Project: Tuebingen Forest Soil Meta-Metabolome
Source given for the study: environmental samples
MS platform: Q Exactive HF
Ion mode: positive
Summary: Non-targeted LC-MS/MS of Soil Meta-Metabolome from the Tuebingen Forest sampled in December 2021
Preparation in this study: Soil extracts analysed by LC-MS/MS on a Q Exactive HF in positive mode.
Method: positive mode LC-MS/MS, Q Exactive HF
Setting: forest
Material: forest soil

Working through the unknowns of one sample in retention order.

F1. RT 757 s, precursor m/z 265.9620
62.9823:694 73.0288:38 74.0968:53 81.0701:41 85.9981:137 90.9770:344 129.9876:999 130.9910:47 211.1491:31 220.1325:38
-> Reads as inorganic or metal-containing ion. Estimated probability 0.80.

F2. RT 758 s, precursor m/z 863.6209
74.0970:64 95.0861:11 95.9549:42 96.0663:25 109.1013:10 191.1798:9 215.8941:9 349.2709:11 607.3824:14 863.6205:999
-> The ion is C48H88NaO11+. Another ion of the same compound would help confirm this.

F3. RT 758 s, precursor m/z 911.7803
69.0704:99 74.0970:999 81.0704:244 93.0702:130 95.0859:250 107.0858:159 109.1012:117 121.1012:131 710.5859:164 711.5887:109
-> By mass alone: 109.1012 C8H13+, 107.0858 C8H11+, 95.0859 C7H11+, 93.0702 C7H9+, 81.0704 C6H9+, 74.0970 C4H12N+, 69.0704 C5H9+. No formula scored well. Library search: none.

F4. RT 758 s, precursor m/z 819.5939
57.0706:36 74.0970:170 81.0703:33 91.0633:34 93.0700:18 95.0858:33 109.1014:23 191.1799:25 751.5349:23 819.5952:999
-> Tentative composition C46H84NaO10+. Another ion of the same compound would help confirm this.

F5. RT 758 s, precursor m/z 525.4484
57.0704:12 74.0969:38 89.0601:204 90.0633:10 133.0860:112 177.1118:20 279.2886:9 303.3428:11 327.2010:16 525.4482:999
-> By mass alone: 89.0601 C4H9O2+, 74.0969 C4H12N+. No formula scored well. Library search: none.

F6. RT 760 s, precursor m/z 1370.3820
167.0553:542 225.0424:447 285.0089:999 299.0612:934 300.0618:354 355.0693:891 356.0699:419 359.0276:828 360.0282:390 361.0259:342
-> Reads as siloxane background ion. Estimated probability 0.95.

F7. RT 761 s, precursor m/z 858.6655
71.0861:48[C5H11+] 74.0970:36 89.0601:45 121.0648:119[C8H9O+] 135.0804:99[C9H11O+] 147.0803:42[C10H11O+] 149.0960:82 277.2161:35 283.2626:999[C18H35O2+] 284.2662:202
-> [M+NH4]+ of C48H88O11; probably CCCCCCCCCCCCCCCC(=O)OCCOCCOCCOCCOCCOCCOCCOCCOCCOc1ccc(CCCCCCCC)cc1 or a near isomer. Estimated probability 0.72.
Chance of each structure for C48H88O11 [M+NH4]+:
  72% CCCCCCCCCCCCCCCC(=O)OCCOCCOCCOCCOCCOCCOCCOCCOCCOc1ccc(CCCCCCCC)cc1
  28% not listed

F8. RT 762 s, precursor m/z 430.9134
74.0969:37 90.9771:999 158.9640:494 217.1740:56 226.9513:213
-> Likely salt cluster ion: C6H6O12Na7+. Estimated probability 0.84.

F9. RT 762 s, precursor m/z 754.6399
57.0705:999[C4H9+] 59.0498:546[C3H7O+] 69.0705:107[C5H9+] 71.0861:983[C5H11+] 74.0970:609 81.0705:94[C6H9+] 85.1016:609[C6H13+] 97.1016:108[C7H13+] 99.1171:93[C7H15+] 117.0913:120[C6H13O2+]
-> Tentative composition C41H88NO10+. This scan alone may not settle the call. Estimated probability 0.81.

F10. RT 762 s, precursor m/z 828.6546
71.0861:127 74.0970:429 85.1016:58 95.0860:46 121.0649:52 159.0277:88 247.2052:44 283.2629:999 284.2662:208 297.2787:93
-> By mass alone: 121.0649 C8H9O+, 85.1016 C6H13+. No formula scored well. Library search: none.

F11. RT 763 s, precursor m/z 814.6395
57.0705:178[C4H9+] 69.0704:47[C5H9+] 71.0862:95[C5H11+] 74.0970:661 81.0704:63[C6H9+] 83.0860:52[C6H11+] 95.0860:64[C7H11+] 121.0648:112[C8H9O+] 283.2628:999[C18H35O2+] 284.2661:206
-> Tentative composition C46H88NO10+. Estimated probability 0.75.

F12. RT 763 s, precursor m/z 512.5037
57.0706:250[C4H9+] 60.0450:498[C2H6NO+] 81.0704:254[C6H9+] 89.0601:999 95.0857:310[C7H11+] 133.0859:492 228.2323:244[C14H30NO+] 266.2835:236 270.2790:231[C17H36NO+] 494.4931:483[C32H64NO2+ (H2O lost)]
-> Ion C32H66NO3+, likely [M+H]+ of C32H65NO3; structure open. Likely class: Sphingolipids. Estimated probability 0.95.

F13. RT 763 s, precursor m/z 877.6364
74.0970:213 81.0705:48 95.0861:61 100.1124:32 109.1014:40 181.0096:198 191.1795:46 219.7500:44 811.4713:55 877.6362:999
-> Tentative composition C49H90NaO11+. Another ion of the same compound would help confirm this.

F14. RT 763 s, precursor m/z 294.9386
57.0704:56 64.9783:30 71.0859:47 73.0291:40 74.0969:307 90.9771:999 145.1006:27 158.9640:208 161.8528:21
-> Reads as inorganic or metal-containing ion. Estimated probability 0.80.

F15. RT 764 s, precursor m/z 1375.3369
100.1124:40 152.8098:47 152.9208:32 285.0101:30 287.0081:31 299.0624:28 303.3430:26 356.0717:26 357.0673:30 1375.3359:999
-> By mass alone: 100.1124 C6H14N+. No formula scored well. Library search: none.

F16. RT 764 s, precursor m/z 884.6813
71.0861:730[C5H11+] 74.0970:421 83.0861:131[C6H11+] 85.1016:495[C6H13+] 89.0602:230 121.0649:152[C8H9O+] 135.0805:148[C9H11O+] 309.2782:999[C20H37O2+] 310.2818:221 483.3649:189
-> Tentative composition C50H94NO11+. Estimated probability 0.78.

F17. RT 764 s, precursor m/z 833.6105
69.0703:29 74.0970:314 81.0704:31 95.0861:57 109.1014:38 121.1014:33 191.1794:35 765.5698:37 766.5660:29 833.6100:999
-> By mass alone: 109.1014 C8H13+, 95.0861 C7H11+, 81.0704 C6H9+, 74.0970 C4H12N+, 69.0703 C5H9+. No formula scored well. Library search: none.

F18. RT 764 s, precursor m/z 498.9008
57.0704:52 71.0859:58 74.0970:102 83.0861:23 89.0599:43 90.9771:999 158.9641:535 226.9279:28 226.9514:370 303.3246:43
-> Likely salt cluster ion: C7H3O10F6Na6+. Estimated probability 0.96.

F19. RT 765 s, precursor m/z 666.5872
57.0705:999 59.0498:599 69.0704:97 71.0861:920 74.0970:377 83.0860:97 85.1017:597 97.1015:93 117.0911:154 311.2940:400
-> By mass alone: 117.0911 C6H13O2+, 97.1015 C7H13+, 85.1017 C6H13+, 83.0860 C6H11+, 74.0970 C4H12N+, 69.0704 C5H9+. No formula scored well. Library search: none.

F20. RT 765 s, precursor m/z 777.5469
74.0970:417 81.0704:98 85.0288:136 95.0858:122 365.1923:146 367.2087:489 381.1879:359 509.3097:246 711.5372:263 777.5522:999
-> By mass alone: 95.0858 C7H11+, 85.0288 C4H5O2+, 81.0704 C6H9+. No formula scored well. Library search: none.

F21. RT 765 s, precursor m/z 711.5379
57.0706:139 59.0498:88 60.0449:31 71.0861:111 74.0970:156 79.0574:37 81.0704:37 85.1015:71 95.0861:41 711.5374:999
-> By mass alone: 95.0861 C7H11+, 85.1015 C6H13+, 81.0704 C6H9+, 74.0970 C4H12N+, 71.0861 C5H11+, 60.0449 C2H6NO+. No formula scored well. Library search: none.

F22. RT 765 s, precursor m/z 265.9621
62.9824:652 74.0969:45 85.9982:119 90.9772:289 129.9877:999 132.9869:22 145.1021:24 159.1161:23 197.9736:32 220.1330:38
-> Reads as inorganic or metal-containing ion. Estimated probability 0.80.

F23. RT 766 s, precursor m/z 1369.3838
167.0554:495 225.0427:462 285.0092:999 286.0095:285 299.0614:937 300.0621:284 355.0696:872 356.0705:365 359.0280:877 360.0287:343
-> Reads as siloxane background ion. Estimated probability 0.95.

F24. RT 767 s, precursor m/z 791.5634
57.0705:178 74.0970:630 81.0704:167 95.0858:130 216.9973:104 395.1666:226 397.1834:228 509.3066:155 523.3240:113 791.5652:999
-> By mass alone: 95.0858 C7H11+, 81.0704 C6H9+. No formula scored well. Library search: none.

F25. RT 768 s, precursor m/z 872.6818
71.0861:137[C5H11+] 74.0970:125 85.1017:56[C6H13+] 89.0601:49 95.0858:47[C7H11+] 121.0649:49[C8H9O+] 149.0964:41 283.2629:999[C18H35O2+] 284.2664:205 297.2785:62[C19H37O2+]
-> [M+NH4]+ of C49H90O11; probably CCCCCCCCCCCCCCCC(=O)OCCOCCOCCOCCOCCOCCOCCOCCOCCOc1ccc(CCCCCCCCC)cc1 or a near isomer. Likely class: Benzene and substituted derivatives. Estimated probability 0.73.
Chance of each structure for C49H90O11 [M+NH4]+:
  73% CCCCCCCCCCCCCCCC(=O)OCCOCCOCCOCCOCCOCCOCCOCCOCCOc1ccc(CCCCCCCCC)cc1
  27% not listed

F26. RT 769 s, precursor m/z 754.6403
57.0706:999[C4H9+] 59.0498:489[C3H7O+] 69.0705:84[C5H9+] 71.0862:905[C5H11+] 74.0970:327 85.1017:619[C6H13+] 89.0602:125 97.1015:103[C7H13+] 99.1172:111[C7H15+] 117.0913:119[C6H13O2+]
-> Tentative composition C41H88NO10+. Estimated probability 0.83.

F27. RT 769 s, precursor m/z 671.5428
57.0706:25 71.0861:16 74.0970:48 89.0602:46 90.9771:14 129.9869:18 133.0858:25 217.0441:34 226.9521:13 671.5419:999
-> By mass alone: 89.0602 C4H9O2+, 71.0861 C5H11+. No formula scored well. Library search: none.

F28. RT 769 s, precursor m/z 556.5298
57.0706:173[C4H9+] 60.0451:999[C2H6NO+] 71.0861:104[C5H11+] 89.0602:144 95.0859:104[C7H11+] 256.2632:97[C16H34NO+] 264.2685:253[C18H34N+] 282.2790:282[C18H36NO+] 300.2895:217[C18H38NO2+] 538.5190:181[C34H68NO3+ (H2O lost)]
-> Likely the lipid Cer 34:0;O3 (C34H69NO4, [M+H]+). Estimated probability 0.71.

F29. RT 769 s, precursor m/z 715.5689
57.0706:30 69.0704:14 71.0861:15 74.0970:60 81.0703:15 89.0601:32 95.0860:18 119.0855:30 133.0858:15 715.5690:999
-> By mass alone: 119.0855 C9H11+, 95.0860 C7H11+, 89.0601 C4H9O2+, 81.0703 C6H9+, 74.0970 C4H12N+, 71.0861 C5H11+, 69.0704 C5H9+. No formula scored well. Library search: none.

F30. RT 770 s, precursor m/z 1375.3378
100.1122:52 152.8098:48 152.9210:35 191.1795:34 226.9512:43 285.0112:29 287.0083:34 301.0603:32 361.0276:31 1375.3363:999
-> By mass alone: 100.1122 C6H14N+. No formula scored well. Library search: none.
